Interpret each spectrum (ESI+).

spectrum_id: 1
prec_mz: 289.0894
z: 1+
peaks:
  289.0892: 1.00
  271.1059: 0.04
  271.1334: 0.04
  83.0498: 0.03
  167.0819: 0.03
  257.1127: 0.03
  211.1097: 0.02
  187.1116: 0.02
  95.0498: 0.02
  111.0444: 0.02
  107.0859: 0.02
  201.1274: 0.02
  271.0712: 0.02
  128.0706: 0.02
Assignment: Composition C10H18NaO8+; not identified further. Another ion of the same compound would help confirm this. tR 1.4 min.

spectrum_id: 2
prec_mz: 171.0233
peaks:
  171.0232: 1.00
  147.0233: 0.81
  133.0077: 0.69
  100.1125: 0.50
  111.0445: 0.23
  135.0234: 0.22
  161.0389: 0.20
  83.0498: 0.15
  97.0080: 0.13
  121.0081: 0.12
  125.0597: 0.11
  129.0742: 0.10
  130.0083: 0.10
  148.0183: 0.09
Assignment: Small ions: 111.0445 C6H7O2+, 83.0498 C5H7O+. tR 0.9 min.

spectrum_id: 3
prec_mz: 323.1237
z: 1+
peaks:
  323.1245: 1.00  # precursor
  305.1129: 0.33
  305.1480: 0.13
  277.1187: 0.12  # C14H17N2O4+ (loss of CH2O2)
  83.0498: 0.12  # C5H7O+
  85.0290: 0.11  # C4H5O2+
  111.0445: 0.09  # C6H7O2+
  118.0867: 0.09  # C5H12NO2+
  291.0984: 0.09  # C14H15N2O5+ (loss of CH4O)
  129.0550: 0.08  # C6H9O3+
  306.1012: 0.08
  287.1022: 0.07
  261.1239: 0.07  # C14H17N2O3+ (loss of CH2O3)
  259.1072: 0.07
Assignment: Composition C15H19N2O6+; not identified further. tR 1.4 min.

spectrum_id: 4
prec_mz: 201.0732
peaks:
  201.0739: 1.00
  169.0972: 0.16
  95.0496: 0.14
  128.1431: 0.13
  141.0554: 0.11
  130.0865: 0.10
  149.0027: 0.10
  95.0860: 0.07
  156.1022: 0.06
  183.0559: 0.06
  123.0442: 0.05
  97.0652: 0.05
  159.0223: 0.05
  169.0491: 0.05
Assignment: Ion formula probably C7H14NaO5+. A better scan would help confirm this. tR 1.2 min.

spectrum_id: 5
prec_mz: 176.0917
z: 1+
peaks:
  84.0450: 1.00  # C4H6NO+ (loss of C3H8O3)
  116.0709: 0.64  # C5H10NO2+ (loss of C2H4O2)
  144.0656: 0.42  # C6H10NO3+ (loss of CH4O)
  144.1020: 0.19
  125.0027: 0.13
  158.0813: 0.10  # C7H12NO3+ (loss of H2O)
  106.9923: 0.09
  159.0653: 0.09  # C7H11O4+ (loss of NH3)
  176.0918: 0.07  # precursor
  97.0081: 0.05
  98.0605: 0.05  # C5H8NO+ (loss of C2H6O3)
  158.0029: 0.05
  82.0658: 0.03
  100.0761: 0.03
Assignment: Tentatively dimethyl 2-aminopentanedioate, COC(=O)CCC(N)C(=O)OC (C7H13NO4, [M+H]+). tR 1.0 min.
Chance of each structure for C7H13NO4 [M+H]+: dimethyl 2-aminopentanedioate, COC(=O)CCC(N)C(=O)OC 0.69; other 0.31

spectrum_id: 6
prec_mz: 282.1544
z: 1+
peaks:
  197.0808: 1.00  # C10H13O4+ (loss of CH11NO3)
  151.0758: 0.41  # C9H11O2+
  197.0439: 0.35
  236.1280: 0.33
  127.0389: 0.33  # C6H7O3+
  215.0912: 0.30  # C10H15O5+ (loss of CH9NO2)
  97.0288: 0.30  # C5H5O2+
  264.0835: 0.24
  265.1187: 0.24
  179.0706: 0.22  # C10H11O3+
  215.0554: 0.21
  178.0869: 0.21  # C10H12NO2+
  169.0502: 0.19  # C8H9O4+
  109.0653: 0.17  # C7H9O+
Assignment: Ion formula probably C11H24NO7+. tR 1.3 min.

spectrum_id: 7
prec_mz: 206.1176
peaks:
  206.1180: 1.00  # precursor
  99.0445: 0.57  # C5H7O2+
  118.0865: 0.51  # C5H12NO2+ (loss of C7H4)
  156.0656: 0.30
  174.1126: 0.27
  114.0553: 0.23  # C5H8NO2+ (loss of C7H8)
  132.1020: 0.20
  88.0762: 0.19  # C4H10NO+
  97.0653: 0.19  # C6H9O+
  98.0606: 0.18  # C5H8NO+
  113.0601: 0.15  # C6H9O2+ (loss of C6H7N)
  112.0760: 0.14  # C6H10NO+ (loss of C6H6O)
  86.0607: 0.12  # C4H8NO+
  84.0814: 0.11  # C5H10N+
Assignment: Ion formula probably C12H16NO2+. tR 1.1 min.

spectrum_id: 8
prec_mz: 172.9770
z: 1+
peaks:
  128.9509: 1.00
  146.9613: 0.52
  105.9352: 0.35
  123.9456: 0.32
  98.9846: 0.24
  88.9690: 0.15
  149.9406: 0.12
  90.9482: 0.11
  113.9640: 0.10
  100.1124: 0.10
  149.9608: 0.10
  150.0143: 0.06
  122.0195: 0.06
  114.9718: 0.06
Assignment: Likely inorganic or metal-containing ion. tR 0.8 min.

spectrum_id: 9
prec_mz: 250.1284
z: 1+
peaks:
  138.0550: 1.00  # C7H8NO2+
  126.0552: 0.53  # C6H8NO2+
  200.0918: 0.45  # C9H14NO4+ (loss of CH6O2)
  218.1022: 0.41  # C9H16NO5+ (loss of CH4O)
  182.0813: 0.36  # C9H12NO3+ (loss of CH8O3)
  140.0706: 0.26  # C7H10NO2+
  128.0708: 0.25  # C6H10NO2+
  168.0655: 0.25  # C8H10NO3+ (loss of C2H10O3)
  84.0450: 0.24  # C4H6NO+
  158.0813: 0.21  # C7H12NO3+ (loss of C3H8O3)
  98.0605: 0.19  # C5H8NO+
  111.0444: 0.19  # C6H7O2+
  141.0549: 0.13  # C7H9O3+
  96.0448: 0.12  # C5H6NO+
Assignment: Tentatively COC1OC(CO)C(OC)C(O)C1NC(C)=O or a related isomer (C10H19NO6, [M+H]+). Class: Organooxygen compounds. tR 1.1 min.

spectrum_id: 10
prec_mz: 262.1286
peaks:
  244.1169: 1.00
  184.0968: 0.65  # C9H14NO3+ (loss of C2H6O3)
  128.0709: 0.48  # C6H10NO2+
  152.0708: 0.43  # C8H10NO2+
  212.0925: 0.41  # C10H14NO4+ (loss of CH6O2)
  126.0553: 0.40  # C6H8NO2+
  111.0443: 0.38  # C6H7O2+
  134.0601: 0.34  # C8H8NO+
  110.0604: 0.32  # C6H8NO+
  124.0762: 0.30  # C7H10NO+
  216.1030: 0.29
  166.0865: 0.29  # C9H12NO2+ (loss of C2H8O4)
  83.0498: 0.28  # C5H7O+
  226.1075: 0.27  # C11H16NO4+ (loss of 2 H2O)
Assignment: Likely formula C11H19NO6 ([M+H]+, ion C11H20NO6+). tR 1.1 min.

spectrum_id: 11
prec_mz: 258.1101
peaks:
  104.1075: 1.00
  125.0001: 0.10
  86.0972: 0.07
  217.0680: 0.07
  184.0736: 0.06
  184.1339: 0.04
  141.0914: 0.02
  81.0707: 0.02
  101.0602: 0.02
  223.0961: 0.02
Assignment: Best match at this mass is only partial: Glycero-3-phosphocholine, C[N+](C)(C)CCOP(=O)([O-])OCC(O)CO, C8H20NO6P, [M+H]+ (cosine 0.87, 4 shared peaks). Ranked ion formulas (unconfirmed): C8H21NO6P+ (score 0.48, explains 52%). Small ions: 104.1075 C5H14NO+. Possible markers: 104.1075 (choline). tR 0.7 min.

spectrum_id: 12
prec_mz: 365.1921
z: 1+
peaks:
  333.1666: 1.00  # C14H25N2O7+ (loss of CH4O)
  316.1394: 0.78  # C14H22NO7+ (loss of CH7NO)
  347.1237: 0.57
  315.1554: 0.56  # C14H23N2O6+ (loss of CH6O2)
  128.0707: 0.45  # C6H10NO2+
  170.0811: 0.44  # C8H12NO3+
  110.0605: 0.39  # C6H8NO+
  224.0919: 0.33
  111.0444: 0.32  # C6H7O2+
  152.0712: 0.30  # C8H10NO2+
  347.0851: 0.29
  206.0813: 0.27
  126.0552: 0.26  # C6H8NO2+
  98.0605: 0.26  # C5H8NO+
Assignment: Ion formula probably C15H29N2O8+. tR 1.1 min.

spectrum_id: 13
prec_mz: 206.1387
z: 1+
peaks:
  174.1126: 1.00  # C8H16NO3+ (loss of CH4O)
  88.0763: 0.92  # C4H10NO+
  206.1383: 0.71  # precursor
  118.0866: 0.60  # C5H12NO2+ (loss of C4H8O2)
  132.1022: 0.55  # C6H14NO2+ (loss of C3H6O2)
  98.0606: 0.46  # C5H8NO+
  128.0708: 0.43  # C6H10NO2+ (loss of C3H10O2)
  146.0815: 0.41  # C6H12NO3+ (loss of C3H8O)
  99.0446: 0.39  # C5H7O2+
  112.0761: 0.39  # C6H10NO+ (loss of C3H10O3)
  113.0601: 0.39  # C6H9O2+ (loss of C3H11NO2)
  156.0656: 0.39
  86.0607: 0.38  # C4H8NO+
  97.0653: 0.36  # C6H9O+
Assignment: Likely formula C9H19NO4 ([M+H]+, ion C9H20NO4+). tR 1.2 min.

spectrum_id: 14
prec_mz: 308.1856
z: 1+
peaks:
  278.1238: 1.00
  88.0398: 0.58  # C3H6NO2+
  116.0709: 0.45  # C5H10NO2+
  165.0549: 0.44  # C9H9O3+
  260.1132: 0.34
  130.0866: 0.32  # C6H12NO2+
  293.1400: 0.30
  250.1445: 0.26  # C14H20NO3+ (loss of C3H6O)
  87.0448: 0.24  # C4H7O2+
  98.0607: 0.22  # C5H8NO+
  243.0867: 0.20
  242.1030: 0.20
  97.0290: 0.19  # C5H5O2+
  165.0919: 0.19  # C10H13O2+
Assignment: Ion formula probably C17H26NO4+. tR 0.8 min.

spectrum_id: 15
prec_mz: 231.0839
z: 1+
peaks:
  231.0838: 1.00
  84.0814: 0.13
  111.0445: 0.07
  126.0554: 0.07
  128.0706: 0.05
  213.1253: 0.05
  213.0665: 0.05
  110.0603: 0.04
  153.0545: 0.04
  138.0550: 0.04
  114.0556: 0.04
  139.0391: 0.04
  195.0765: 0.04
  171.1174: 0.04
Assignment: Small ions: 171.1174 C13H15+, 138.0550 C7H8NO2+, 128.0706 C6H10NO2+, 126.0554 C6H8NO2+, 114.0556 C5H8NO2+, 110.0603 C6H8NO+, 84.0814 C5H10N+. Possible markers: 84.0814 (lysine or pipecolate immonium). tR 1.0 min.

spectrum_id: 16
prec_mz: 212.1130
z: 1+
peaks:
  85.0290: 1.00  # C4H5O2+
  145.0496: 0.68  # C6H9O4+ (loss of CH9NO2)
  127.0392: 0.52  # C6H7O3+ (loss of CH11NO3)
  163.0602: 0.51  # C6H11O5+ (loss of CH7NO)
  91.0395: 0.43  # C3H7O3+
  97.0290: 0.29  # C5H5O2+
  124.0395: 0.08
  138.1278: 0.07
  99.0445: 0.07  # C5H7O2+
  109.0288: 0.05  # C6H5O2+
  189.0008: 0.04
  194.0662: 0.04
  81.0342: 0.04
  87.0448: 0.03
Assignment: Tentatively Methyl beta-galactoside, COC1OC(CO)C(O)C(O)C1O or a related isomer (C7H14O6, [M+NH4]+). Class: Organooxygen compounds. tR 0.7 min.
Chance of each structure for C7H14O6 [M+NH4]+: Methyl beta-galactoside, COC1OC(CO)C(O)C(O)C1O 0.51; 1-(5-hydroxy-4-methoxy-1,3-dioxan-2-yl)ethane-1,2-diol, COC1OC(C(O)CO)OCC1O 0.11; other 0.38

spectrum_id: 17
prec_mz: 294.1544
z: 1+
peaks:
  262.1288: 1.00  # C11H20NO6+ (loss of CH4O)
  244.1182: 0.44  # C11H18NO5+ (loss of CH6O2)
  221.1176: 0.20
  160.0972: 0.19  # C7H14NO3+
  83.0497: 0.19  # C5H7O+
  111.0445: 0.18  # C6H7O2+
  124.0759: 0.18  # C7H10NO+
  226.1069: 0.16
  166.0869: 0.13  # C9H12NO2+
  276.1267: 0.13
  277.1187: 0.12
  98.0605: 0.12  # C5H8NO+
  88.0763: 0.11  # C4H10NO+
  86.0606: 0.11  # C4H8NO+
Assignment: Likely formula C12H23NO7 ([M+H]+, ion C12H24NO7+). tR 1.4 min.

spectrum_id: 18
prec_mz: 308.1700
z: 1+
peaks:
  276.1440: 1.00  # C12H22NO6+ (loss of CH4O)
  111.0444: 0.63  # C6H7O2+
  83.0497: 0.44  # C5H7O+
  129.0550: 0.42  # C6H9O3+
  291.1341: 0.41
  138.0550: 0.34  # C7H8NO2+
  128.0708: 0.31  # C6H10NO2+
  258.1342: 0.31  # C12H20NO5+ (loss of CH6O2)
  97.0653: 0.31  # C6H9O+
  125.0599: 0.29  # C7H9O2+
  84.0450: 0.27  # C4H6NO+
  148.0966: 0.26  # C6H14NO3+
  146.0811: 0.26  # C6H12NO3+
  130.0863: 0.26  # C6H12NO2+
Assignment: Likely formula C13H25NO7 ([M+H]+, ion C13H26NO7+). A better scan would help confirm this. tR 1.4 min.

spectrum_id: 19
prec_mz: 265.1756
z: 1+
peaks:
  170.0813: 1.00  # C8H12NO3+ (loss of C3H13NO2)
  188.0920: 0.64  # C8H14NO4+ (loss of C3H11NO)
  128.0708: 0.33  # C6H10NO2+
  111.0444: 0.19  # C6H7O2+
  126.0552: 0.15  # C6H8NO2+
  247.1082: 0.15
  220.1181: 0.07  # C9H18NO5+ (loss of C2H7N)
  152.0708: 0.06  # C8H10NO2+
  84.0449: 0.06  # C4H6NO+
  83.0499: 0.05  # C5H7O+
  110.0605: 0.05  # C6H8NO+
  248.0917: 0.04
  219.1139: 0.04
  98.0606: 0.03
Assignment: Likely formula C11H21NO5 ([M+NH4]+, ion C11H25N2O5+). tR 1.5 min.

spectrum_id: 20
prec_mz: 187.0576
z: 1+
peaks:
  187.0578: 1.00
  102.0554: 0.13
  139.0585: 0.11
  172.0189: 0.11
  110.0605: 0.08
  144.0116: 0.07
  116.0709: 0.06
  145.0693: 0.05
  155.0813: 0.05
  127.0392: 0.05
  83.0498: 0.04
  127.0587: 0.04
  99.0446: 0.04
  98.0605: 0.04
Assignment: Composition C6H12NaO5+; not identified further. tR 0.8 min.

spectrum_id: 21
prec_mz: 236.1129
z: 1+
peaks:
  126.0552: 1.00  # C6H8NO2+
  138.0551: 0.89  # C7H8NO2+ (loss of C2H10O4)
  204.0867: 0.50  # C8H14NO5+ (loss of CH4O)
  144.0656: 0.38  # C6H10NO3+ (loss of C3H8O3)
  84.0450: 0.33  # C4H6NO+
  168.0655: 0.33  # C8H10NO3+ (loss of CH8O3)
  186.0762: 0.32  # C8H12NO4+ (loss of CH6O2)
  97.0289: 0.26  # C5H5O2+
  111.0444: 0.25  # C6H7O2+
  98.0606: 0.23  # C5H8NO+
  118.0501: 0.18  # C4H8NO3+
  154.0500: 0.18  # C7H8NO3+ (loss of C2H10O3)
  158.0812: 0.15  # C7H12NO3+ (loss of C2H6O3)
  218.1013: 0.13
Assignment: Likely Methyl 2-acetamido-2-deoxy-glucopyranoside, COC1OC(CO)C(O)C(O)C1NC(C)=O or a close isomer (C9H17NO6, [M+H]+). Class: Organooxygen compounds. tR 0.9 min.

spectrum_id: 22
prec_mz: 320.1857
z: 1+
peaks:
  320.1862: 1.00  # precursor
  230.1541: 0.05  # C15H20NO+ (loss of C3H6O3)
  288.1069: 0.04
  302.1399: 0.04
  258.1487: 0.02  # C16H20NO2+ (loss of C2H6O2)
  206.0499: 0.02
  302.1758: 0.02  # C18H24NO3+ (loss of H2O)
  176.1438: 0.02  # C12H18N+
  95.0496: 0.02  # C6H7O+
  276.1610: 0.01  # C16H22NO3+ (loss of C2H4O)
  220.1343: 0.01  # C13H18NO2+
  137.0597: 0.01  # C8H9O2+
  152.0705: 0.01  # C8H10NO2+
  98.0607: 0.01  # C5H8NO+
Assignment: Ion formula probably C18H26NO4+. tR 0.7 min.

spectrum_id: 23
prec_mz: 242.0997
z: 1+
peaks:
  242.0992: 1.00  # precursor
  201.0737: 0.08  # C7H14NaO5+ (loss of C2H3N)
  210.0742: 0.04  # C8H13NNaO4+ (loss of CH4O)
  224.0912: 0.03
  178.0858: 0.02
  224.1284: 0.02
  182.1169: 0.02
  182.0803: 0.02  # C7H13NNaO3+ (loss of C2H4O2)
  157.0385: 0.02
  150.0913: 0.02  # C9H12NO+ (loss of H5NaO4)
  196.0956: 0.02  # C8H15NNaO3+ (loss of CH2O2)
  192.0637: 0.02
  154.0860: 0.02  # C8H12NO2+ (loss of CH5NaO3)
  224.1644: 0.02
Assignment: Ion formula probably C9H17NNaO5+. tR 1.0 min.

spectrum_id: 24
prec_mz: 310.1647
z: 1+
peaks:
  310.1655: 1.00  # precursor
  293.1127: 0.09
  88.0400: 0.09  # C3H6NO2+
  278.1246: 0.08
  250.1447: 0.06  # C14H20NO3+ (loss of C2H4O2)
  192.1019: 0.06  # C11H14NO2+
  127.0393: 0.06  # C6H7O3+
  292.1223: 0.05
  265.1184: 0.05
  292.0823: 0.05
  126.0553: 0.04  # C6H8NO2+
  165.0918: 0.03  # C10H13O2+
  102.0555: 0.03  # C4H8NO2+
  252.1242: 0.03  # C13H18NO4+ (loss of C3H6O)
Assignment: Ion formula probably C16H24NO5+. tR 1.2 min.

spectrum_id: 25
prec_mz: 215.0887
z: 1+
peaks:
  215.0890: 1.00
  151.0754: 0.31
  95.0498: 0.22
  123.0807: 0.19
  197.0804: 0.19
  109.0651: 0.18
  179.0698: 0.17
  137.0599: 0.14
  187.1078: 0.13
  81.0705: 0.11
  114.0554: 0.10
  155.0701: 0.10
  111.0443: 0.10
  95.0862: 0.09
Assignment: Not annotated. tR 1.5 min.

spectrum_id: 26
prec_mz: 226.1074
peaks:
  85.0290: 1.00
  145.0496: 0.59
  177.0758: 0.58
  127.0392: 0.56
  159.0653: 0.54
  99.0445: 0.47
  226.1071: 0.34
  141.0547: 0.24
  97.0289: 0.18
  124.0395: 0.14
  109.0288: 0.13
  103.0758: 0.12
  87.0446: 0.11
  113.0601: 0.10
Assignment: Small ions: 145.0496 C6H9O4+, 141.0547 C7H9O3+, 127.0392 C6H7O3+, 124.0395 C6H6NO2+, 113.0601 C6H9O2+, 109.0288 C6H5O2+, 103.0758 C5H11O2+, 99.0445 C5H7O2+, 97.0289 C5H5O2+, 87.0446 C4H7O2+, 85.0290 C4H5O2+. tR 1.0 min.

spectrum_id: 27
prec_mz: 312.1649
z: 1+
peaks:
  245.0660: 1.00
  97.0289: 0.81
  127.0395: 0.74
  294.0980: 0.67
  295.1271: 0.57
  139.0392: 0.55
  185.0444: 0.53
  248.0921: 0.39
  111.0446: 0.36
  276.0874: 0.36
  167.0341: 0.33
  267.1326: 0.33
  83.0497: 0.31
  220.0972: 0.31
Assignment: Composition C12H26NO8+; not identified further. Another ion of the same compound would help confirm this. tR 1.3 min.

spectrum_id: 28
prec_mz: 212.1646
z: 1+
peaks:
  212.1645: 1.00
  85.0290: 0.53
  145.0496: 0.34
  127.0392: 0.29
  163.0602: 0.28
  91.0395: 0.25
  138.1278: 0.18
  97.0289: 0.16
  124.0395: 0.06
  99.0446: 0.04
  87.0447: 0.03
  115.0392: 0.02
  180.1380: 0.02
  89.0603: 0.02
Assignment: Small ions: 138.1278 C9H16N+, 99.0446 C5H7O2+, 97.0289 C5H5O2+, 87.0447 C4H7O2+, 85.0290 C4H5O2+. tR 0.7 min.

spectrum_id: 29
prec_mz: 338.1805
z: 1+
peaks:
  160.0970: 1.00  # C7H14NO3+
  306.1544: 0.71
  118.0866: 0.52  # C5H12NO2+
  130.0861: 0.33  # C6H12NO2+
  321.1079: 0.32
  98.0605: 0.29  # C5H8NO+
  320.1213: 0.24
  142.0865: 0.17  # C7H12NO2+
  102.0554: 0.15  # C4H8NO2+
  293.1114: 0.15
  288.1444: 0.14  # C13H22NO6+ (loss of CH6O2)
  144.1021: 0.14  # C7H14NO2+
  112.0763: 0.13  # C6H10NO+
  84.0449: 0.12  # C4H6NO+
Assignment: Likely formula C14H27NO8 ([M+H]+, ion C14H28NO8+). tR 1.3 min.

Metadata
Source given for the study: environmental samples
Mass spectrometer: Q Exactive
Study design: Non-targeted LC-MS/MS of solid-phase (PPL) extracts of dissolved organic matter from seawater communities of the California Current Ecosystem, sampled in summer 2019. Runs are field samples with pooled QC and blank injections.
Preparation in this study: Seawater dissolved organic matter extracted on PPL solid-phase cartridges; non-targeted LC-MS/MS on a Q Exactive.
Extract: PPL solid-phase extraction
Material: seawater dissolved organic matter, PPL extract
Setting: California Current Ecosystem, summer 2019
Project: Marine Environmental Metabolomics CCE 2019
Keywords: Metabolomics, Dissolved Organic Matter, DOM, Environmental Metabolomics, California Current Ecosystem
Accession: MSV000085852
